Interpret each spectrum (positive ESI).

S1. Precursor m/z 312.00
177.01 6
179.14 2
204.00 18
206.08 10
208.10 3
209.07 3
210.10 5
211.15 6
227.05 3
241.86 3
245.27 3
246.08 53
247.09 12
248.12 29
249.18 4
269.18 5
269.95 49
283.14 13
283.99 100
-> Likely inorganic or metal-containing ion. A better scan would help confirm this. Retention time: 12 s. CE 35.

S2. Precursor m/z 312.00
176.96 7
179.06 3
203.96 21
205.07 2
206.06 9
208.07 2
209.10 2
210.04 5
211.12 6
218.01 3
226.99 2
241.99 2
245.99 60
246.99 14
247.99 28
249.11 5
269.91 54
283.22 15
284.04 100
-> Likely inorganic or metal-containing ion. A better scan would help confirm this. Retention time: 116 s. CE 35.

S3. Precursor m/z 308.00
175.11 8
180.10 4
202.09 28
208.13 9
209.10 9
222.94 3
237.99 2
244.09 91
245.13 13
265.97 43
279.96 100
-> Likely inorganic or metal-containing ion. Retention time: 71 s. CE 35.

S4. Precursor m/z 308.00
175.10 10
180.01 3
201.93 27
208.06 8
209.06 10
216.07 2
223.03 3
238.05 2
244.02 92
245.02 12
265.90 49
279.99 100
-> Likely inorganic or metal-containing ion. A better scan would help confirm this. Retention time: 184 s. CE 35.

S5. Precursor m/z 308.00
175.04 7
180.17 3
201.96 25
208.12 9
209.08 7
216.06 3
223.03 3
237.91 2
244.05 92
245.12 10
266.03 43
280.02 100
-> Likely inorganic or metal-containing ion. A better scan would help confirm this. Retention time: 3 s. CE 35.

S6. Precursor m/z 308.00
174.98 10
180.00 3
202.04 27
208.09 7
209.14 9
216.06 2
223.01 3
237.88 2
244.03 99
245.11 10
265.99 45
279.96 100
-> Likely inorganic or metal-containing ion. A better scan would help confirm this. Retention time: 116 s. CE 35.

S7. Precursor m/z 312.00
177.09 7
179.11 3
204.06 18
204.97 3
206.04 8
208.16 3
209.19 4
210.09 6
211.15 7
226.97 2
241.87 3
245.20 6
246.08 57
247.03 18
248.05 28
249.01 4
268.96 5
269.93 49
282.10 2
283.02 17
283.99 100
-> Likely inorganic or metal-containing ion. A better scan would help confirm this. Retention time: 154 s. CE 35.

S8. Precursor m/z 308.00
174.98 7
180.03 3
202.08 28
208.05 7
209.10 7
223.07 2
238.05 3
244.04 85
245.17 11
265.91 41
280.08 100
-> Likely inorganic or metal-containing ion. A better scan would help confirm this. Retention time: 154 s. CE 35.

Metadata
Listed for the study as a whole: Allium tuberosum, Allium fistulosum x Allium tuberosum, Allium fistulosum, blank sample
Acquired on: LTQ-FT (Thermo Fisher Scientific)
Run details: tissue: leaf; organism: Allium fistulosum x Allium tuberosum; cultivar: Nakamidori
Data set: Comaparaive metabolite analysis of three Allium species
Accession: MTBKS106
